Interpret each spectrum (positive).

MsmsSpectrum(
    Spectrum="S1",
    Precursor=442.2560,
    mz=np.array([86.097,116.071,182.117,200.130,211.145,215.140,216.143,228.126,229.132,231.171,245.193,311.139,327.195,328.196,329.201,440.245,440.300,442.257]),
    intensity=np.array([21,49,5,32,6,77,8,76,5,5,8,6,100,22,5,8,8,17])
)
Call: Tentatively COC(=O)CCC(=O)NC(CC(C)C)C(=O)NC(C(=O)N1CCCC1C(=O)O)C(C)C or a related isomer (C21H35N3O7, [M+H]+). Class: Carboxylic acids and derivatives. Estimated probability 0.52. tR 204 s.
Assigned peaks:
  442.257 = precursor
  311.139 = C18H19N2O3+
  245.193 = C17H25O+
  231.171 = C11H23N2O3+
  215.140 = C10H19N2O3+
  211.145 = C11H19N2O2+
  200.130 = C10H18NO3+
  182.117 = C10H16NO2+
  116.071 = C5H10NO2+
  86.097 = C5H12N+
Chance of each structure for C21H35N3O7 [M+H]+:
  COC(=O)CCC(=O)NC(CC(C)C)C(=O)NC(C(=O)N1CCCC1C(=O)O)C(C)C: 11%
  CC(C)CC(NC(=O)CCCC(=O)O)C(=O)NC(C(=O)N1CCCC1C(=O)O)C(C)C (in silico): 3%
  none of these: 86%

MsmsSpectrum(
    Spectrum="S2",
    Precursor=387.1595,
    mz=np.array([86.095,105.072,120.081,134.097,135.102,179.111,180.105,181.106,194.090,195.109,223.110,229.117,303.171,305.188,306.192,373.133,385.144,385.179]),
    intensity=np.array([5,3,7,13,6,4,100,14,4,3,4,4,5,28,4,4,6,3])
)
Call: Tentative composition C20H28KO5+. This ion alone may not settle the call. Much of the strong signal is not assigned to this ion. tR 205 s.

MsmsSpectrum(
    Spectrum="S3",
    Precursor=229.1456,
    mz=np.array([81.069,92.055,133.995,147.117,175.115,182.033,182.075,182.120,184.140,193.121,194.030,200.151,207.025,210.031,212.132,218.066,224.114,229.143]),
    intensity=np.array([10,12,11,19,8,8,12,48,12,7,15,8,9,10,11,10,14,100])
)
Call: Tentative composition C12H21O4+. A better scan would help confirm this. tR 207 s.

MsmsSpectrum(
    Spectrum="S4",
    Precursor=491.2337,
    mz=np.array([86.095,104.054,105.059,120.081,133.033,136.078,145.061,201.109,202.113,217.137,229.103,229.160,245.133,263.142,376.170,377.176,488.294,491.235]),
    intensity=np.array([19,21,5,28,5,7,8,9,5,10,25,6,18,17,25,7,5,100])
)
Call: Likely formula C24H34N4O5S ([M+H]+, ion C24H35N4O5S+). Class: Polypeptides. Estimated probability 0.89. tR 207 s.
Assigned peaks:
  491.235 = precursor
  145.061 = C5H9N2O3+
  133.033 = C5H9O2S+
  120.081 = C8H10N+
  104.054 = C4H10NS+
  86.095 = C5H12N+
Chance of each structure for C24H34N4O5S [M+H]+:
  CSCCC(N)C(=O)N1CCCC1C(=O)NC(Cc1ccccc1)C(=O)N1CCCC1C(=O)O (in silico): 22%
  none of these: 78%

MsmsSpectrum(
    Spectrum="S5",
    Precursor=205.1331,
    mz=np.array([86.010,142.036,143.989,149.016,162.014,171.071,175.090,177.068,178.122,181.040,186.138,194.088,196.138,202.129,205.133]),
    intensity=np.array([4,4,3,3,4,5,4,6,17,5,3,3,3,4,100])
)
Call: Tentative composition C10H18N2NaO+. A better scan would help confirm this. tR 210 s.

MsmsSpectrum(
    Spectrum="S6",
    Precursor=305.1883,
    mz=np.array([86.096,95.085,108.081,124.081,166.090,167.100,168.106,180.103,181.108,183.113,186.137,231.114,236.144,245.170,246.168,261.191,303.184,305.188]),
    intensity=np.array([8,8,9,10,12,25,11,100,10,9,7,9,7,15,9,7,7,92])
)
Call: Tentative composition C17H25N2O3+. A better scan would help confirm this. Estimated probability 0.81. tR 210 s.
Assigned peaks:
  231.114 = C13H15N2O2+
  183.113 = C9H15N2O2+
  180.103 = C10H14NO2+
  108.081 = C7H10N+
  95.085 = C7H11+
  86.096 = C5H12N+

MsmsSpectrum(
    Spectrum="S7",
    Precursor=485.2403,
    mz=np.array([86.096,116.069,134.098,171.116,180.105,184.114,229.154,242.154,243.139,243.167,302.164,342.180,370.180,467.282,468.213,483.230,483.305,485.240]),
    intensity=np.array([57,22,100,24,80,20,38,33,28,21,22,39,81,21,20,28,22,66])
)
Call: Tentative composition C23H34N4NaO6+. This ion alone may not settle the call. Estimated probability 0.75. tR 211 s.
Assigned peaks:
  485.240 = precursor
  468.213 = C23H31N3NaO6+
  370.180 = C20H24N3O4+
  243.167 = C10H24N2NaO3+
  184.114 = C13H14N+
  134.098 = C9H12N+
  86.096 = C5H12N+

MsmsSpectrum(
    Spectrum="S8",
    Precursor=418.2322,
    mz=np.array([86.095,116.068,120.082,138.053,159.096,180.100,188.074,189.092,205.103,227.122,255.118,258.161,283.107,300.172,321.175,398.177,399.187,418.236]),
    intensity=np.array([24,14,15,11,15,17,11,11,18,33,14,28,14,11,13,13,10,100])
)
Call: Likely formula C20H33N3O5 ([M+Na]+, ion C20H33N3NaO5+). Class: Polypeptides. This ion alone may not settle the call. Estimated probability 0.86. tR 212 s.
Assigned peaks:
  418.236 = precursor
  205.103 = C16H13+
  189.092 = C12H13O2+
  138.053 = C5H9NNaO2+
  120.082 = C8H10N+
  86.095 = C5H12N+

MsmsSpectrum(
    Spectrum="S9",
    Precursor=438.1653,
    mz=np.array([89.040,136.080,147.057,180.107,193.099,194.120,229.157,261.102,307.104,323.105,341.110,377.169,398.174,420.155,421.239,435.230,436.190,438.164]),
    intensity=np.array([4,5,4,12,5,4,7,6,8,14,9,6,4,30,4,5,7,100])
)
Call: Mass differences fit H2O to 420.155. Formula candidates: C21H23F3N3O4+ (score 0.27, explains 79%). tR 214 s.

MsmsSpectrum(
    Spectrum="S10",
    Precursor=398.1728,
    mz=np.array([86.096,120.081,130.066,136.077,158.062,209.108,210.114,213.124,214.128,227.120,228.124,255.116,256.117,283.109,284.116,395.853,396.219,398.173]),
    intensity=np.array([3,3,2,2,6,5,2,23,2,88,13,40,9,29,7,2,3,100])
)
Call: Likely formula C21H23N3O5 ([M+H]+, ion C21H24N3O5+). Estimated probability 0.83. tR 216 s.
Assigned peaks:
  398.173 = precursor
  283.109 = C16H15N2O3+
  227.120 = C14H15N2O+
  213.124 = C10H17N2O3+
  209.108 = C14H13N2+
  158.062 = C10H8NO+
Chance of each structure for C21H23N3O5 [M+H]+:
  O=C(Cc1c[nH]c2ccccc12)C(=O)N1CCCC1C(=O)N1CCCC1C(=O)O (in silico): 21%
  none of these: 79%

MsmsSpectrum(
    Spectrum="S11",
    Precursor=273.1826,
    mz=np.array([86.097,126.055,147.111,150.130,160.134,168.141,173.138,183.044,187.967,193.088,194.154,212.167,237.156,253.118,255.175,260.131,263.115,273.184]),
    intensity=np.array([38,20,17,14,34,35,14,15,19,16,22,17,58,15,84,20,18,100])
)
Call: Tentative composition C13H25N2O4+. A better scan would help confirm this. tR 216 s.

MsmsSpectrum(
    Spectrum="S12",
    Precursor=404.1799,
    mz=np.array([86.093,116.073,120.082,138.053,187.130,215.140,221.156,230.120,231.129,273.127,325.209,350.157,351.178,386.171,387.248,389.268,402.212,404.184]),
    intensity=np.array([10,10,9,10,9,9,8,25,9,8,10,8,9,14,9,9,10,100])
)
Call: Mass differences fit H2O to 386.171. By mass alone: 116.073 C5H10NO2+. tR 216 s.

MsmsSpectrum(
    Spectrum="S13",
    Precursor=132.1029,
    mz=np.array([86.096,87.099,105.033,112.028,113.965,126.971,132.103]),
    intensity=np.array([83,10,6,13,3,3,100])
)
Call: Tentatively Leucine, CC(C)CC(N)C(=O)O or a related isomer (C6H13NO2, [M+H]+). Class: Carboxylic acids and derivatives. Estimated probability 0.60. tR 217 s.
Assigned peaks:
  132.103 = precursor
  86.096 = C5H12N+
Chance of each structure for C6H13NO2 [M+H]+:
  Leucine, CC(C)CC(N)C(=O)O: 60%
  Isoleucine, CCC(C)C(N)C(=O)O: 7%
  none of these: 33%

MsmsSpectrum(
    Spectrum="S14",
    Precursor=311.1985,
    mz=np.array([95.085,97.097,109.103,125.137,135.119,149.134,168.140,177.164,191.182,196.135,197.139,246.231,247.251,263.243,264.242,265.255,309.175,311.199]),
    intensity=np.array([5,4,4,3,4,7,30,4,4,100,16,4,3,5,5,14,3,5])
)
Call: Likely formula C16H26N2O4 ([M+H]+, ion C16H27N2O4+). Estimated probability 0.74. tR 218 s.
Assigned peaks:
  311.199 = precursor
  196.135 = C11H18NO2+
  168.140 = C10H18NO+
  149.134 = C11H17+
  95.085 = C7H11+
Chance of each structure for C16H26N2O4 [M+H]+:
  CC(C)(C)CC(=O)N1CCCC1C(=O)N1CCC(C(=O)O)C1: 13%
  CCCCCC(=O)N1CCCC1C(=O)N1CCCC1C(=O)O (in silico): 6%
  none of these: 81%

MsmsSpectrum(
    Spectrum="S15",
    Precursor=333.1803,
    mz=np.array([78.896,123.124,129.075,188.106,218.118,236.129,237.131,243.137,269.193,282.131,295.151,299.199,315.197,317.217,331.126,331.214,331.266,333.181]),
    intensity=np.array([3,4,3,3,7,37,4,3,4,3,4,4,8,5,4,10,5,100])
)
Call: Tentative composition C16H26N2NaO4+. A better scan would help confirm this. tR 218 s.

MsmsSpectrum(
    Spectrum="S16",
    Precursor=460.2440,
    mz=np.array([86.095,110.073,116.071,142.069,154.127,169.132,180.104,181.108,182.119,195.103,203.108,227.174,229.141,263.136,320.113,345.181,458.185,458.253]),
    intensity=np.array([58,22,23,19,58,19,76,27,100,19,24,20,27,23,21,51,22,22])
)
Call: Tentative composition C24H34N3O6+. A better scan would help confirm this. Estimated probability 0.68. tR 220 s.
Assigned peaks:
  345.181 = C19H25N2O4+
  320.113 = C16H18NO6+
  227.174 = C12H23N2O2+
  203.108 = C13H15O2+
  195.103 = C11H15O3+
  182.119 = C10H16NO2+
  180.104 = C10H14NO2+
  116.071 = C5H10NO2+
  110.073 = C5H8N3+
  86.095 = C5H12N+

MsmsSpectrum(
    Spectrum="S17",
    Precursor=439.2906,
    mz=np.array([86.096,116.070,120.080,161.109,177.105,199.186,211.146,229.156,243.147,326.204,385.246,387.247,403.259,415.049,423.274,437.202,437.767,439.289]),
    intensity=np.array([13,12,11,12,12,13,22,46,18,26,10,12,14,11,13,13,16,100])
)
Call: Likely formula C22H38N4O5 ([M+H]+, ion C22H39N4O5+). Class: Polypeptides. A better scan would help confirm this. Estimated probability 0.81. tR 221 s.
Assigned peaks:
  439.289 = precursor
  385.246 = C18H33N4O5+
  243.147 = C10H19N4O3+
  229.156 = C11H21N2O3+
  211.146 = C11H19N2O2+
  177.105 = C10H13N2O+
  161.109 = C10H13N2+
  120.080 = C8H10N+
  86.096 = C5H12N+

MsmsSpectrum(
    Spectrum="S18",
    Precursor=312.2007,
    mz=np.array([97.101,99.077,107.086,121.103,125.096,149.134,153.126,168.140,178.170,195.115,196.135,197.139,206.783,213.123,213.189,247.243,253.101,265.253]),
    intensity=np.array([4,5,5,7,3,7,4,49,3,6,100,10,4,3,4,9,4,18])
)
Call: Tentative composition C16H27N2O4+. The selected precursor is its M+1 isotope peak. Estimated probability 0.69. tR 223 s.

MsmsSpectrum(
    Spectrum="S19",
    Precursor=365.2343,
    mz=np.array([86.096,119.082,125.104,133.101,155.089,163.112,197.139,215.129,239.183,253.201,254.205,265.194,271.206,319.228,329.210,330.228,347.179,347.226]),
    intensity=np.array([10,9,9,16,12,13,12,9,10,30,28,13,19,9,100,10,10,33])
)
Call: Mass differences fit 2 H2O to 329.210. By mass alone: 86.096 C5H12N+. tR 223 s.

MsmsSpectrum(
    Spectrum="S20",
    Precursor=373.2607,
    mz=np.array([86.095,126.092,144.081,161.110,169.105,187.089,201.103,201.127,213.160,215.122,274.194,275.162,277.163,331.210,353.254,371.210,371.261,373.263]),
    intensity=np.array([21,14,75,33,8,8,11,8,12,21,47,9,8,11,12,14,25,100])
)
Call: Mass differences fit HF to 353.254, C3H6 to 331.210. By mass alone: 86.095 C5H12N+. Commonly read as 86.095 (leucine or isoleucine immonium), though other structures fit. tR 224 s.

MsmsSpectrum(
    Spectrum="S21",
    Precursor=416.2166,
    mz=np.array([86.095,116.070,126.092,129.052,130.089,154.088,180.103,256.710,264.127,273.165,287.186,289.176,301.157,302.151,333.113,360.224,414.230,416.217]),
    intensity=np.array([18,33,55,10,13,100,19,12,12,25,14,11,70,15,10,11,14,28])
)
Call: Likely formula C22H29N3O5 ([M+H]+, ion C22H30N3O5+). A better scan would help confirm this. Estimated probability 0.71. tR 227 s.
Assigned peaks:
  416.217 = precursor
  301.157 = C17H21N2O3+
  289.176 = C13H25N2O5+
  273.165 = C21H21+
  180.103 = C10H14NO2+
  154.088 = C8H12NO2+
  126.092 = C7H12NO+
  116.070 = C5H10NO2+
  86.095 = C5H12N+

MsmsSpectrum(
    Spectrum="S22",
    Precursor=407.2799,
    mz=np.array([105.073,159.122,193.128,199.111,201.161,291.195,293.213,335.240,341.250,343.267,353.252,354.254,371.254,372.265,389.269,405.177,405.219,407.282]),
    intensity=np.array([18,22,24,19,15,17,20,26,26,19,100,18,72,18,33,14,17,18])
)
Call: Tentative composition C24H39O5+. tR 228 s.

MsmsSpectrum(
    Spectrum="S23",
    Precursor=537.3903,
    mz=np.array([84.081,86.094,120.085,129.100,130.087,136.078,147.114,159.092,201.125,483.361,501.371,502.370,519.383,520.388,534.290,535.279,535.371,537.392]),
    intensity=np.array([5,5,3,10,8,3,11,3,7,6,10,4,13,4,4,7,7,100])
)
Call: Tentative composition C30H53N2O6+. Class: Steroids and steroid derivatives. Estimated probability 0.90. tR 229 s.
Assigned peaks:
  537.392 = precursor
  519.383 = C30H51N2O5+
  501.371 = C30H49N2O4+
  483.361 = C30H47N2O3+
  201.125 = C9H17N2O3+
  159.092 = C10H11N2+
  147.114 = C6H15N2O2+
  136.078 = C8H10NO+
  130.087 = C6H12NO2+
  84.081 = C5H10N+
Chance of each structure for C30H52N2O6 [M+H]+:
  Lys-bMCA, CC(CCC(=O)NC(CCCCN)C(=O)O)C1CCC2C3C(O)C(O)C4CC(O)CCC4(C)C3CCC12C (in silico): 4%
  Lys-CA, CC(CCC(=O)NC(CCCCN)C(=O)O)C1CCC2C3C(O)CC4CC(O)CCC4(C)C3CC(O)C12C: 4%
  CC(CCC(=O)NCCCCC(N)C(=O)O)C1CCC2C3C(O)C(O)C4CC(O)CCC4(C)C3CCC12C (in silico): 4%
  none of these: 88%

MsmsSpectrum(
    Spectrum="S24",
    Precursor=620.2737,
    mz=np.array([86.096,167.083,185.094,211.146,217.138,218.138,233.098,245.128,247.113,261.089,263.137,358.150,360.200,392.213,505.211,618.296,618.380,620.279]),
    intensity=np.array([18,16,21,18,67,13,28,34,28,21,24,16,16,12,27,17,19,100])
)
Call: Likely formula C29H41N5O8S ([M+H]+, ion C29H42N5O8S+). Class: Polypeptides. A better scan would help confirm this. Estimated probability 0.87. tR 229 s.
Assigned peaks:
  620.279 = precursor
  245.128 = C14H17N2O2+
  217.138 = C10H21N2OS+
  211.146 = C11H19N2O2+
  185.094 = C8H13N2O3+
  86.096 = C5H12N+
Chance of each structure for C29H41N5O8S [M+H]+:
  CSCCC(NC(=O)C(N)CCC(=O)O)C(=O)N1CCCC1C(=O)NC(Cc1ccccc1)C(=O)N1CCCC1C(=O)O (in silico): 19%
  none of these: 81%

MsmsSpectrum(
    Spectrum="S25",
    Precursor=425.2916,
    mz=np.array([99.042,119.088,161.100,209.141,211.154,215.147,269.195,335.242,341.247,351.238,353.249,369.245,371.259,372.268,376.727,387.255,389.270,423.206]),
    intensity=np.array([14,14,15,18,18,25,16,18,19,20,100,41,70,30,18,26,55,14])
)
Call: Tentative composition C24H41O6+. tR 231 s.

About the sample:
Sample origin: Mus musculus
Instrument: maXis
Preparation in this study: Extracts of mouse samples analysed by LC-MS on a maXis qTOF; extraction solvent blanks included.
Project: Steatohepatitis progresses to cancer via immunosuppression of HCC
Tags: HCC, NAFLD, NASH
